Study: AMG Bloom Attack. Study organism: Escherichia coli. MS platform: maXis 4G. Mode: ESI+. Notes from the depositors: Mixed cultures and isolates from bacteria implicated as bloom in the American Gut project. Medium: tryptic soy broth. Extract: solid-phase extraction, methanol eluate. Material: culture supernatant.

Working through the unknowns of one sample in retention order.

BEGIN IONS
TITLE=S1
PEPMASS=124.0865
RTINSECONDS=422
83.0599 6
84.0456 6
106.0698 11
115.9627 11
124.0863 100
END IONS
Ion formula C6H10N3+; adduct and structure open. A better scan would help confirm this.

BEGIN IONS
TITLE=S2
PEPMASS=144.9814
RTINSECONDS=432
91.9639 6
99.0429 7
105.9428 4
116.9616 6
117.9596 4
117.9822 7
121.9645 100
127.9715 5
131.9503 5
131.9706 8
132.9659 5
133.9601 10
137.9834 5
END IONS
Best ion formula, uncertain: C2H7ClO3P+. A better scan would help confirm this. Much of the strong signal is not assigned to this ion.

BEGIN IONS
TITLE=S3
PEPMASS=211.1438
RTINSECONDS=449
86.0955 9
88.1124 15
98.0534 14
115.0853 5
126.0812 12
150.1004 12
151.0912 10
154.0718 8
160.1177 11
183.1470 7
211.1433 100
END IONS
Best ion formula, uncertain: C11H19N2O2+. A better scan would help confirm this.

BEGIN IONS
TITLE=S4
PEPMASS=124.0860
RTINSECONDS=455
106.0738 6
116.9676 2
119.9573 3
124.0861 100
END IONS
Ion formula C6H10N3+; adduct and structure open. A better scan would help confirm this.

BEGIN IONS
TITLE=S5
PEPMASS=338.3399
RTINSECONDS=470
83.0847 40 C6H11+
97.0974 12
109.1011 7 C8H13+
111.1208 8
114.0916 33 C6H12NO+
123.1182 8 C9H15+
125.1006 14
127.0441 8
135.1141 15
142.1183 15
149.1310 19 C11H17+
156.1367 9 C9H18NO+
163.1482 23 C12H19+
181.1517 10
184.8912 8
198.1879 9
212.2021 12 C13H26NO+
226.2186 14
282.2758 10 C18H36NO+
303.3151 9
321.3174 29 C22H41O+
338.3414 100 C22H44NO+ (precursor)
END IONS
Tentatively the lipid FA 22:1 amide (C22H43NO, [M+H]+). (p = 0.51)

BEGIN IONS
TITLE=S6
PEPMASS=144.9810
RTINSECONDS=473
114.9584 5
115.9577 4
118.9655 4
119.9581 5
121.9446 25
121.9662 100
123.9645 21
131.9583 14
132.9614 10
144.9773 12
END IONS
Reads as inorganic or metal-containing ion. (p = 0.80)

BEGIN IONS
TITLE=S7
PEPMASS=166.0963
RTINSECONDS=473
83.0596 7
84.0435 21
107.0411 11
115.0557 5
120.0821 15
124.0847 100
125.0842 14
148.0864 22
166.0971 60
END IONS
Likely formula C8H11N3O ([M+H]+, ion C8H12N3O+).

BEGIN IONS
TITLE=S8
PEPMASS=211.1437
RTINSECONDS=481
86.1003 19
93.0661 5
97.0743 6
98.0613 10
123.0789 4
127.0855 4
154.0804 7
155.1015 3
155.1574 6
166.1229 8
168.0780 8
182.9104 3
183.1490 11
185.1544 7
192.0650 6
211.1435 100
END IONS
Best ion formula, uncertain: C11H19N2O2+.

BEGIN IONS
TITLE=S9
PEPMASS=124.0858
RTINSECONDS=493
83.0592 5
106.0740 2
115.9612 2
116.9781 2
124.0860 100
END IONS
Ion formula C6H10N3+; adduct and structure open. A better scan would help confirm this.

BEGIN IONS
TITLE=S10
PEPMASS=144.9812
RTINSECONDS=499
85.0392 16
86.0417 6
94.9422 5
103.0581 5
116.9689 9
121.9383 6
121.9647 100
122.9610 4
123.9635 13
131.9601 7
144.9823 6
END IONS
Reads as inorganic or metal-containing ion. (p = 0.80)

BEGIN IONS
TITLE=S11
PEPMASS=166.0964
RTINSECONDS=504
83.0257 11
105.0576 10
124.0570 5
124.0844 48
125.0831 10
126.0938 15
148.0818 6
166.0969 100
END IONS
Best ion formula, uncertain: C8H12N3O+. A better scan would help confirm this.

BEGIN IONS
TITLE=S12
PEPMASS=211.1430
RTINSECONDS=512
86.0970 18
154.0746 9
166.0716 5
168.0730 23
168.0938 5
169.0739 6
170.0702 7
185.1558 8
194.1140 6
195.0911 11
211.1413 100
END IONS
Ion formula C11H19N2O2+; adduct and structure open. A better scan would help confirm this.

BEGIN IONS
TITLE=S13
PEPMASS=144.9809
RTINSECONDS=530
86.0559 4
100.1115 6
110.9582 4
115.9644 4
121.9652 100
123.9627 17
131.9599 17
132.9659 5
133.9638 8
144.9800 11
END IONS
Reads as inorganic or metal-containing ion. (p = 0.80)

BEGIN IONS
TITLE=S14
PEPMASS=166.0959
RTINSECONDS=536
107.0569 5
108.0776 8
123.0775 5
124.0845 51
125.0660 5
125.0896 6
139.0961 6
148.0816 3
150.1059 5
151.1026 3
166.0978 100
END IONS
Best ion formula, uncertain: C8H12N3O+. A better scan would help confirm this.

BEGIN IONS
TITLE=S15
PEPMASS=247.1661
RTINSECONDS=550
121.0808 5
124.0857 100 C6H10N3+
125.0828 7 C5H9N4+
145.9479 8
148.9642 12
153.9889 13
165.1125 9 C8H13N4+
176.9950 7
187.0508 7
206.1253 12
230.8926 8
END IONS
Best ion formula, uncertain: C12H19N6+. A better scan would help confirm this. (p = 0.90)

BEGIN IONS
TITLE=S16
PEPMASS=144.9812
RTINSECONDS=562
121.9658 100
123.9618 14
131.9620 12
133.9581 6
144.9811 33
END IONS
Reads as inorganic or metal-containing ion. A better scan would help confirm this. (p = 0.78)

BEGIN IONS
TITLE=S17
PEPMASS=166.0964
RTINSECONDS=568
85.0471 6
122.0779 7
123.0819 4
124.0858 79 C6H10N3+
125.0816 7
126.0689 5
137.1036 6
149.0728 8
150.0991 4
160.9562 5
166.0968 100 C8H12N3O+ (precursor)
END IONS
Likely formula C8H11N3O ([M+H]+, ion C8H12N3O+). A better scan would help confirm this. (p = 0.86).
Possible structures for C8H11N3O [M+H]+ (probability): CC(=O)Nc1cnc(C)nc1C (in silico) 0.06; N-(2,5-dimethylpyrimidin-4-yl)acetamide, CC(=O)Nc1nc(C)ncc1C (in silico) 0.05; N-(4,6-dimethylpyrimidin-2-yl)acetamide, CC(=O)Nc1nc(C)cc(C)n1 0.05; 1-(4,6-dimethyl-1,3,5-triazin-2-yl)propan-2-one, CC(=O)Cc1nc(C)nc(C)n1 0.05; none of these 0.79

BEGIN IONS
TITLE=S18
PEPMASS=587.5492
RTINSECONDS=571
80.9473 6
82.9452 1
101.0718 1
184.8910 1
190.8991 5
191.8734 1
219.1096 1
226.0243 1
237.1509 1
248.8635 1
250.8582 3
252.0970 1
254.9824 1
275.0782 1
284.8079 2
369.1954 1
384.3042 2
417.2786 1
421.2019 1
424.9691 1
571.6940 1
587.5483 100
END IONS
Ion formula C36H72N2NaO2+; adduct and structure open. Another ion of the same compound would help confirm this.

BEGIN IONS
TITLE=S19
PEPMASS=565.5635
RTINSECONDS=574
80.9487 3
148.1086 3
170.0991 3
240.9095 3
281.2926 29 C18H37N2+
282.2798 100 C18H36NO+
283.2784 21
284.2885 7
299.3046 41 C18H39N2O+
309.3266 23 C20H41N2+
310.2526 3
310.3105 97 C20H40NO+
311.3139 15
327.3359 44 C20H43N2O+
328.3062 3
328.3395 14
547.5435 3
548.5521 3
565.5672 72 C36H73N2O2+ (precursor)
END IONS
Likely N-[2-(hexadecanoylamino)ethyl]octadecanamide, CCCCCCCCCCCCCCCCCC(=O)NCCNC(=O)CCCCCCCCCCCCCCC or a close isomer (C36H72N2O2, [M+H]+). (p = 0.72).
Possible structures for C36H72N2O2 [M+H]+ (probability): N-[2-(hexadecanoylamino)ethyl]octadecanamide, CCCCCCCCCCCCCCCCCC(=O)NCCNC(=O)CCCCCCCCCCCCCCC 0.72; none of these 0.28

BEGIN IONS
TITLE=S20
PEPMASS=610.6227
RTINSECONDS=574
90.9767 4
103.0707 3
179.0417 3
190.9014 4
203.9747 3
211.0996 4
281.2979 11
282.2780 93 C18H36NO+
283.2187 3
283.2788 15
299.3028 21 C18H39N2O+
300.3099 4
309.3267 17 C20H41N2+
310.3080 100 C20H40NO+
311.3017 10 C19H39N2O+
311.3217 10
327.3329 15 C20H43N2O+
565.5646 81 C36H73N2O2+
566.5659 25
567.5637 4
607.3563 4
END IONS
Best ion formula, uncertain: C38H80N3O2+. (p = 0.62).
Possible structures for C38H76N2O2 [M+NH4]+ (probability): CCCCCCCCCCCCCCCCCC(=O)NCCNC(=O)CCCCCCCCCCCCCCCCC 0.15; none of these 0.85

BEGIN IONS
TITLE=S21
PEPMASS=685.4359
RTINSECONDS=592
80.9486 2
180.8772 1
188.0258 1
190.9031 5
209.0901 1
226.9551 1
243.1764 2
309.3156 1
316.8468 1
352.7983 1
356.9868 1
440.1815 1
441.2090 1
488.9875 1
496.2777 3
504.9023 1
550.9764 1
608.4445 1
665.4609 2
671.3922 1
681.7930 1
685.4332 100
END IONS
Best ion formula, uncertain: C42H63NaO4P+. Another ion of the same compound would help confirm this.

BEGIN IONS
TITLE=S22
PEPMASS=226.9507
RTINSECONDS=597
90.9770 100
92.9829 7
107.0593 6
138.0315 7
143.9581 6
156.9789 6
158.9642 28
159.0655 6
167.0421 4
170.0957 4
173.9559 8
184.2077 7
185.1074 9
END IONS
Likely salt cluster ion: C3HO4F3Na3+. (p = 0.97)
